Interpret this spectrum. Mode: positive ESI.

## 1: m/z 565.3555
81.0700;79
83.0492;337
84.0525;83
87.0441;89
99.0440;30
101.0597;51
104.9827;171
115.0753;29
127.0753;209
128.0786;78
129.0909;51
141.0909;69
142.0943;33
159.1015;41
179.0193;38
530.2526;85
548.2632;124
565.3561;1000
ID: Likely formula C26H54O11 ([M+Na]+, ion C26H54NaO11+). Another ion of the same compound would help confirm this. (p = 0.71). RT 398 s.
Fragment ions: 81.0700 C6H9+ | 83.0492 C5H7O+ | 87.0441 C4H7O2+ | 99.0440 C5H7O2+ | 101.0597 C5H9O2+ | 104.9827 C2HO5+ | 115.0753 C6H11O2+ | 127.0753 C7H11O2+ | 129.0909 C7H13O2+ | 141.0909 C8H13O2+ | 159.1015 C8H15O3+ | 179.0193 C5H7O7+ | 565.3561 precursor

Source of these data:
Source given for the study: environmental samples
Mass spectrometer: Q Exactive
Preparation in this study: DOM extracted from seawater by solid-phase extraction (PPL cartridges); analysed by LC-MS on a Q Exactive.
Sample metadata: extract: solid-phase extraction (PPL); material: coral reef seawater dissolved organic matter; setting: coral reef; method: Q Exactive LC-MS
Title: DOM - Curacao Coral Reef
